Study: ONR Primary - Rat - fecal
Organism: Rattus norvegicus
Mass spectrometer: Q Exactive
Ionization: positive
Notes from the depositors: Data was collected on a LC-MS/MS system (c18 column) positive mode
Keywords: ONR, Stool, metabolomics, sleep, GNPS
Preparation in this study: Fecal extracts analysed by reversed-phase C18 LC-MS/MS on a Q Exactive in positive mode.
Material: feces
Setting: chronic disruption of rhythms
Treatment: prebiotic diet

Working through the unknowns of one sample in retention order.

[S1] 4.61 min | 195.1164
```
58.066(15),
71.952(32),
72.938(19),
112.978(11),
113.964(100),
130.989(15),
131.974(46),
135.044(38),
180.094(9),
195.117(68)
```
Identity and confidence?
Best ion formula, uncertain: C15H15+. This ion alone may not settle the call. Some main peaks are unassigned, so the spectrum may be mixed.

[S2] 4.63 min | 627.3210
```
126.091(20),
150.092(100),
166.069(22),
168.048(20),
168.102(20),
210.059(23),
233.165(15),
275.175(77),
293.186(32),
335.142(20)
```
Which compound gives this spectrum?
Best ion formula, uncertain: C33H47N4O6S+. Confidence 0.81.
Peak assignments: 126.091: C7H12NO+; 150.092: C9H12NO+; 166.069: C9H12NS+; 168.048: C8H10NOS+; 168.102: C9H14NO2+; 210.059: C10H12NO2S+; 233.165: C14H21N2O+; 275.175: C16H23N2O2+; 293.186: C16H25N2O3+

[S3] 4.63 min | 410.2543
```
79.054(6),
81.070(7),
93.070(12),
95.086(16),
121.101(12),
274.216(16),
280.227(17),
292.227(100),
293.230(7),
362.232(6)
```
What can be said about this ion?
Best ion formula, uncertain: C22H36NO6+. Confidence 0.81.
Peak assignments: 79.054: C6H7+; 81.070: C6H9+; 93.070: C7H9+; 95.086: C7H11+; 121.101: C9H13+; 274.216: C18H28NO+; 280.227: C17H30NO2+; 292.227: C18H30NO2+; 362.232: C21H32NO4+

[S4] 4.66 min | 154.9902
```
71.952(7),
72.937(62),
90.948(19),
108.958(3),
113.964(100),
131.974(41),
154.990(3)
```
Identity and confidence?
Reads as inorganic or metal-containing ion. Confidence 0.80.

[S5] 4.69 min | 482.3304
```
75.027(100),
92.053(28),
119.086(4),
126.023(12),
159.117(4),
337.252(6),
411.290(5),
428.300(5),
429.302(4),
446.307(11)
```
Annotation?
[M+H]+ of C27H47NO4S; a weak lead is CSCCNC(=O)CCC(C)C1CCC2C3C(O)C(O)C4CC(O)CCC4(C)C3CCC12C or something close to it. Likely class: Steroids and steroid derivatives. Confidence 0.51.
Peak assignments: 75.027: C3H7S+; 92.053: C3H10NS+; 119.086: C9H11+; 126.023: C2H8NO3S+; 159.117: C12H15+; 337.252: C24H33O+; 428.300: C27H42NOS+; 429.302: C24H45O4S+
Candidates for C27H47NO4S [M+H]+, with the chance of each: CSCCNC(=O)CCC(C)C1CCC2C3C(O)C(O)C4CC(O)CCC4(C)C3CCC12C 0.41; CSCCNC(=O)CCC(C)C1CCC2C3C(O)CC4CC(O)CCC4(C)C3CC(O)C12C 0.23; not listed 0.36

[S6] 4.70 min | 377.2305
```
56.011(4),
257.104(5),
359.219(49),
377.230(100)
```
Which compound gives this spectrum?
Best ion formula, uncertain: C20H34NaO5+. Confidence 0.81.
Peak assignments: 359.219: C20H32NaO4+; 377.230: C20H34NaO5+ (precursor)

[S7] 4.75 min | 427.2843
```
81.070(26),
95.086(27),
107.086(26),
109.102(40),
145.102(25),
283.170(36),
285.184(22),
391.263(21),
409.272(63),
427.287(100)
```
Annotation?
Ion formula C27H39O4+; adduct and structure open. Likely class: Steroids and steroid derivatives. Confidence 0.99.
Peak assignments: 81.070: C6H9+; 95.086: C7H11+; 107.086: C8H11+; 109.102: C8H13+; 145.102: C11H13+; 283.170: C19H23O2+; 285.184: C19H25O2+; 391.263: C27H35O2+; 427.287: C27H39O4+ (precursor)

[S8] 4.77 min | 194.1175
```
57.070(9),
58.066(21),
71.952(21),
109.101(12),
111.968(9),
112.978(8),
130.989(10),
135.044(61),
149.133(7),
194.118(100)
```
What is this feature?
Likely formula C11H16NO2 ([M]+, ion C11H16NO2+). Confidence 0.81.
Peak assignments: 57.070: C4H9+; 58.066: C3H8N+; 109.101: C8H13+; 135.044: C8H7O2+; 194.118: C11H16NO2+ (precursor)
Candidates for C11H16NO2 [M]+, with the chance of each: (4-carboxyphenyl)methyl-trimethylazanium, C[N+](C)(C)Cc1ccc(C(=O)O)cc1 0.46; not listed 0.54

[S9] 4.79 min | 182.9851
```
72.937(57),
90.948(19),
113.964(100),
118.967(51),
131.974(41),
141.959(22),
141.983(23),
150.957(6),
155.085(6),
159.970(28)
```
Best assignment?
Reads as inorganic or metal-containing ion. Confidence 0.80.

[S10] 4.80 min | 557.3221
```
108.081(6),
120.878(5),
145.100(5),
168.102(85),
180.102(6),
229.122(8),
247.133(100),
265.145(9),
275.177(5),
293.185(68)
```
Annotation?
Fragments with one fitting formula: 108.081 C7H10N+. Ranked ion formulas (unconfirmed): C31H45N2O7+ 0.44. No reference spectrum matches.

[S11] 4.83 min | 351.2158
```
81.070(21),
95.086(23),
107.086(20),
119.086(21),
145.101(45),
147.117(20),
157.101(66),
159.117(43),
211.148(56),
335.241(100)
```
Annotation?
Best ion formula, uncertain: C20H31O5+. Confidence 0.64.
Peak assignments: 81.070: C6H9+; 95.086: C7H11+; 107.086: C8H11+; 119.086: C9H11+; 145.101: C11H13+; 147.117: C11H15+; 157.101: C12H13+; 159.117: C12H15+

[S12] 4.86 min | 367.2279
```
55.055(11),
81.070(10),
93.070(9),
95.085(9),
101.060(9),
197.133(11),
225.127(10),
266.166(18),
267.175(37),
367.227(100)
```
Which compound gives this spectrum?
Best ion formula, uncertain: C24H31O3+. Confidence 0.78.
Peak assignments: 55.055: C4H7+; 81.070: C6H9+; 93.070: C7H9+; 95.085: C7H11+; 101.060: C5H9O2+; 197.133: C15H17+; 225.127: C16H17O+; 266.166: C19H22O+•; 267.175: C19H23O+; 367.227: C24H31O3+ (precursor)

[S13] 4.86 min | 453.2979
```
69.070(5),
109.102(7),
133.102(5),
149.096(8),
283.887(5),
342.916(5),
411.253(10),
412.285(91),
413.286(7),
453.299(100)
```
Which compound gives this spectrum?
Best ion formula, uncertain: C27H42NaO4+. A better scan would help confirm this.

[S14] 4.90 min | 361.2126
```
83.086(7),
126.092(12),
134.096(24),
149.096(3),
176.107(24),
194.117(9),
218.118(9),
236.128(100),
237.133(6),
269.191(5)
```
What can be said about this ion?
Ranked ion formulas (unconfirmed): C20H29N2O4+ 0.55. If right, neutral C20H28N2O4, [M+H]+. If C20H29N2O4+: peaks explained: 269.191 C19H25O+, 236.128 C13H18NO3+, 218.118 C13H16NO2+, 194.117 C11H16NO2+, 176.107 C11H14NO+, 134.096 C9H12N+, 126.092 C7H12NO+, 83.086 C6H11+. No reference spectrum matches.

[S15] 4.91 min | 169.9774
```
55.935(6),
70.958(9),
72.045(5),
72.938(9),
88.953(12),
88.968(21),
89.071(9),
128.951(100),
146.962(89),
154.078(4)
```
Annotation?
Reads as inorganic or metal-containing ion. Confidence 0.80.

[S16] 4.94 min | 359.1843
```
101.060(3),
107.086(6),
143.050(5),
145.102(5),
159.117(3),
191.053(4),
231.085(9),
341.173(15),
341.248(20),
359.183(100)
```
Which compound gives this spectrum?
Precursor loses H2O to 341.173. Fragments with one fitting formula: 159.117 C12H15+, 145.102 C11H13+, 107.086 C8H11+, 101.060 C5H9O2+. No confident formula. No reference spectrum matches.

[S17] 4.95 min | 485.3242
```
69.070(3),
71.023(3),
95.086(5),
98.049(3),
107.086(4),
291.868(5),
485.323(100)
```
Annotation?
Best ion formula, uncertain: C28H46NaO5+. A better scan would help confirm this. Confidence 0.72.
Peak assignments: 69.070: C5H9+; 95.086: C7H11+; 107.086: C8H11+; 485.323: C28H46NaO5+ (precursor)

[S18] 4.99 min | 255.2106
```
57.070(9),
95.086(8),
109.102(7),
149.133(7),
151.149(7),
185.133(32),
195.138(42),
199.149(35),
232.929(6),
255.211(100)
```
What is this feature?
Best ion formula, uncertain: C19H27+. A better scan would help confirm this. Confidence 0.76.
Peak assignments: 57.070: C4H9+; 95.086: C7H11+; 109.102: C8H13+; 149.133: C11H17+; 151.149: C11H19+; 185.133: C14H17+; 199.149: C15H19+; 255.211: C19H27+ (precursor)
Candidates, with the chance of each: CC(C)c1ccc2c(c1)C(O)C1C(C)(C)CCCC21C as [M+H-H2O]+ 0.13; C=C1CCCC2(C)c3ccc(C(C)C)cc3CCC12 as [M+H]+ 0.09; not listed 0.78

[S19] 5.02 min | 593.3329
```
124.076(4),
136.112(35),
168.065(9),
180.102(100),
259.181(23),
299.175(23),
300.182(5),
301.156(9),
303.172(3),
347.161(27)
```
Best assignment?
Tentatively Urobilinogen, CCC1=C(C)C(Cc2[nH]c(Cc3[nH]c(CC4NC(=O)C(C)=C4CC)c(C)c3CCC(=O)O)c(CCC(=O)O)c2C)NC1=O (C33H44N4O6, [M+H]+). Likely class: Tetrapyrroles and derivatives. Confidence 0.61.
Peak assignments: 124.076: C7H10NO+; 136.112: C9H14N+; 168.065: C8H10NO3+; 180.102: C10H14NO2+; 259.181: C16H23N2O+; 299.175: C18H23N2O2+; 301.156: C17H21N2O3+; 347.161: C18H23N2O5+
Candidates for C33H44N4O6 [M+H]+, with the chance of each: Urobilinogen, CCC1=C(C)C(Cc2[nH]c(Cc3[nH]c(CC4NC(=O)C(C)=C4CC)c(C)c3CCC(=O)O)c(CCC(=O)O)c2C)NC1=O 0.61; CCC1=C(C)C(Cc2[nH]c(Cc3[nH]c(CC4NC(=O)C(CC)=C4C)c(C)c3CCC(=O)O)c(CCC(=O)O)c2C)NC1=O 0.08; not listed 0.31

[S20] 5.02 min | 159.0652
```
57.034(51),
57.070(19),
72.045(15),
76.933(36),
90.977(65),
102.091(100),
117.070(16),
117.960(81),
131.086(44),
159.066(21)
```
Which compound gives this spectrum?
Best ion formula, uncertain: C7H11O4+. This spectrum alone may not be enough to confirm it.

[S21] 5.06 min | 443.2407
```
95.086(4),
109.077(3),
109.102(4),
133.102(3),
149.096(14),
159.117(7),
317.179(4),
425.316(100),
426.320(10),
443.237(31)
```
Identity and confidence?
Best ion formula, uncertain: C24H36NaO6+. A better scan would help confirm this. Some main peaks are unassigned, so the spectrum may be mixed.

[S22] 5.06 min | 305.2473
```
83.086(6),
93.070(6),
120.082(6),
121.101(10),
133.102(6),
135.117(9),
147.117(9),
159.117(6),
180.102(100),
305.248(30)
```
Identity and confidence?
Ion formula C20H33O2+; adduct and structure open. Some main peaks are unassigned, so the spectrum may be mixed.

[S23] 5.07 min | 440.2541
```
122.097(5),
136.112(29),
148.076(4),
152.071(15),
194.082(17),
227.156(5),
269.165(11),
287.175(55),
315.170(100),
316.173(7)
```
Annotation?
Ranked ion formulas (unconfirmed): C25H34N3O4+ 0.83; C21H40NNaO5P+ 0.08. If right, neutral C25H33N3O4, [M+H]+. If C25H34N3O4+: peaks explained: 315.170 C18H23N2O3+, 287.175 C17H23N2O2+, 269.165 C17H21N2O+, 194.082 C10H12NO3+, 152.071 C8H10NO2+, 136.112 C9H14N+, 122.097 C8H12N+. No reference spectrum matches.

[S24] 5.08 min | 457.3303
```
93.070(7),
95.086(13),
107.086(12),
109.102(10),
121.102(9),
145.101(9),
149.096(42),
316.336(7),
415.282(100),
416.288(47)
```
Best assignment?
Best ion formula, uncertain: C27H46NaO4+. Confidence 0.58.
Peak assignments: 93.070: C7H9+; 95.086: C7H11+; 107.086: C8H11+; 109.102: C8H13+; 121.102: C9H13+; 145.101: C11H13+; 149.096: C10H13O+; 415.282: C24H40NaO4+; 416.288: C24H41NaO4+•
Candidates for C27H46O4 [M+Na]+, with the chance of each: CC(C)OC1CC2CC(O)CCC2(C)C2CCC3(C)C(C(C)CCC(=O)O)CCC3C12 0.04; CC(C)OC(=O)CCC(C)C1CCC2C3C(O)CC4CC(O)CCC4(C)C3CCC12C 0.03; CC(C)OC(=O)CCC(C)C1CCC2C3CCC4CC(O)CCC4(C)C3CC(O)C12C (in silico) 0.03; not listed 0.90

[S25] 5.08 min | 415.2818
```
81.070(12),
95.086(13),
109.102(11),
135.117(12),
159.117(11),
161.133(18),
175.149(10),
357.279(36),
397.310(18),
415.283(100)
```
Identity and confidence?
Likely Deoxycholic acid, CC(CCC(=O)O)C1CCC2C3CCC4CC(O)CCC4(C)C3CC(O)C12C or a close isomer (C24H40O4, [M+Na]+). Likely class: Steroids and steroid derivatives. Confidence 0.80.
Peak assignments: 81.070: C6H9+; 95.086: C7H11+; 109.102: C8H13+; 135.117: C10H15+; 159.117: C12H15+; 161.133: C12H17+; 175.149: C13H19+; 357.279: C24H37O2+; 415.283: C24H40NaO4+ (precursor)
Candidates for C24H40O4 [M+Na]+, with the chance of each: Deoxycholic acid, CC(CCC(=O)O)C1CCC2C3CCC4CC(O)CCC4(C)C3CC(O)C12C 0.11; 1beta,3alpha-Dihydroxy-5beta-cholan-24-oic Acid, CC(CCC(=O)O)C1CCC2C3CCC4CC(O)CC(O)C4(C)C3CCC12C 0.10; CC(CCC(=O)O)C1CCC2C3CCC4CC(O)CCC4(C)C3C(O)CC12C 0.09; COC(=O)CC(C)C1CCC2C3C(O)CC4CC(O)CCC4(C)C3CCC12C 0.06; CC(CCC(=O)O)C1CCC2C3C(CCC12C)C1(C)CCCCC1CC3(O)O 0.06; not listed 0.58

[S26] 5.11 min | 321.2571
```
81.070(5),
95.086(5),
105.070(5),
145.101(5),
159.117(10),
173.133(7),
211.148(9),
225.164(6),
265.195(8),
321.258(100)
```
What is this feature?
Best ion formula, uncertain: C24H33+. A better scan would help confirm this. Confidence 0.85.
Peak assignments: 81.070: C6H9+; 95.086: C7H11+; 105.070: C8H9+; 145.101: C11H13+; 159.117: C12H15+; 173.133: C13H17+; 211.148: C16H19+; 225.164: C17H21+; 265.195: C20H25+; 321.258: C24H33+ (precursor)
Candidates for C24H36O2 [M+H-2H2O]+, with the chance of each: CC12CCC(O)CC1=CC(O)C1C2CCC2(C)C(C3=CCCC3)CCC12 0.26; CC#CC(C)(O)C1CCC2C3CC=C4CC(O)CCC4(C)C3CCC21C 0.05; CC12CCC(C3=CCCC3)CC1=CC(O)C1C2CCC2(C)C(O)CCC12 0.05; C=CCC1(O)CC2C3CC=C4CC(O)CCC4(C)C3CCC2(C)C1=CC 0.03; not listed 0.61

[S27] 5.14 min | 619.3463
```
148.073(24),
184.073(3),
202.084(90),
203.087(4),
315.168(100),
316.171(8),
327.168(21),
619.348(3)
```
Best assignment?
Likely Stercobilinogen, CCC1C(=O)NC(Cc2[nH]c(Cc3[nH]c(CC4NC(=O)C(C)C4CC)c(C)c3CCC(=O)O)c(CCC(=O)O)c2C)C1C (C33H48N4O6, [M+Na]+). Confidence 0.77.
Peak assignments: 148.073: C7H11NNaO+; 202.084: C10H13NNaO2+; 619.348: C33H48N4NaO6+ (precursor)
Candidates for C33H48N4O6 [M+Na]+, with the chance of each: Stercobilinogen, CCC1C(=O)NC(Cc2[nH]c(Cc3[nH]c(CC4NC(=O)C(C)C4CC)c(C)c3CCC(=O)O)c(CCC(=O)O)c2C)C1C 0.77; not listed 0.23

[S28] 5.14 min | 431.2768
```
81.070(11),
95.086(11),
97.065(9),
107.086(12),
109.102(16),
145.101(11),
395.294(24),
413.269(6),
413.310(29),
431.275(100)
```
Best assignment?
Ion formula C24H40NaO5+; adduct and structure open. Confidence 0.98.
Peak assignments: 81.070: C6H9+; 95.086: C7H11+; 97.065: C6H9O+; 107.086: C8H11+; 109.102: C8H13+; 145.101: C11H13+; 431.275: C24H40NaO5+ (precursor)

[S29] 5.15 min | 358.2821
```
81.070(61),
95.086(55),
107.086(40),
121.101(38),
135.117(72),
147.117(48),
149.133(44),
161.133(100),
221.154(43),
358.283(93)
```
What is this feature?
Fragments with one fitting formula: 161.133 C12H17+, 149.133 C11H17+, 147.117 C11H15+, 135.117 C10H15+, 121.101 C9H13+, 107.086 C8H11+, 95.086 C7H11+, 81.070 C6H9+. No confident formula. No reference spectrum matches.

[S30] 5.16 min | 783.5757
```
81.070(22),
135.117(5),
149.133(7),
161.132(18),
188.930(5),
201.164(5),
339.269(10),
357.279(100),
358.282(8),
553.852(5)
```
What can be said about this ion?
Likely formula C48H78O8 ([M+H]+, ion C48H79O8+). Confidence 0.71.
Peak assignments: 81.070: C6H9+; 135.117: C10H15+; 149.133: C11H17+; 161.132: C12H17+; 201.164: C15H21+; 339.269: C24H35O+; 357.279: C24H37O2+
Candidates for C48H78O8 [M+H]+, with the chance of each: CC(CCC(=O)OC1CCC2(C)C(C1)CC(O)C1C2CC(O)C2(C)C(C(C)CCC(=O)O)CCC12)C1CCC2C3CCC4CC(O)CCC4(C)C3CC(O)C12C 0.13; CC(CCC(=O)O)C1CCC2C3C(O)CC4CC(OC(=O)CCC(C)C5CCC6C7C(O)CC8CC(O)CCC8(C)C7CC(O)C56C)CCC4(C)C3CCC12C 0.08; CC(CCC(=O)OC1CCC2(C)C(C1)CC(O)C1C2CC(O)C2(C)C(C(C)CCC(=O)O)CCC12)C1CCC2C3C(O)CC4CC(O)CCC4(C)C3CCC12C 0.04; not listed 0.75

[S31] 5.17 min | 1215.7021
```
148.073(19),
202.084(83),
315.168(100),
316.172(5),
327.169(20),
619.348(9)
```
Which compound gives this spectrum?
Best ion formula, uncertain: C66H96N8NaO12+. Likely class: Tetrapyrroles and derivatives. Confidence 0.88.
Peak assignments: 148.073: C7H11NNaO+
Candidates for C33H48N4O6 [2M+Na]+, with the chance of each: Stercobilinogen, CCC1C(=O)NC(Cc2[nH]c(Cc3[nH]c(CC4NC(=O)C(C)C4CC)c(C)c3CCC(=O)O)c(CCC(=O)O)c2C)C1C 0.30; not listed 0.70

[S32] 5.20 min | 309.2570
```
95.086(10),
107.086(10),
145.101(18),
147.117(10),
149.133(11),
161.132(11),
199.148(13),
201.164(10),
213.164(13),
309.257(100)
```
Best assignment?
Best ion formula, uncertain: C23H33+. A better scan would help confirm this. Confidence 0.80.
Peak assignments: 95.086: C7H11+; 107.086: C8H11+; 145.101: C11H13+; 147.117: C11H15+; 149.133: C11H17+; 161.132: C12H17+; 199.148: C15H19+; 201.164: C15H21+; 213.164: C16H21+; 309.257: C23H33+ (precursor)

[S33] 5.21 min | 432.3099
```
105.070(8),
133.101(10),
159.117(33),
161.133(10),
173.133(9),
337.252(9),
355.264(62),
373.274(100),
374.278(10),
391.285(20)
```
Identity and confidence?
Best ion formula, uncertain: C26H42NO4+. This ion alone may not settle the call. Confidence 0.53.
Peak assignments: 105.070: C8H9+; 133.101: C10H13+; 159.117: C12H15+; 161.133: C12H17+; 173.133: C13H17+; 337.252: C24H33O+; 355.264: C24H35O2+; 373.274: C24H37O3+; 391.285: C24H39O4+

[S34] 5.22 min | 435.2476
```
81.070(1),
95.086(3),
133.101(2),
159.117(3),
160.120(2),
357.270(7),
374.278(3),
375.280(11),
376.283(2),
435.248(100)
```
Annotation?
Fragments with one fitting formula: 159.117 C12H15+, 133.101 C10H13+, 95.086 C7H11+, 81.070 C6H9+. No confident formula. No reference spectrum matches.
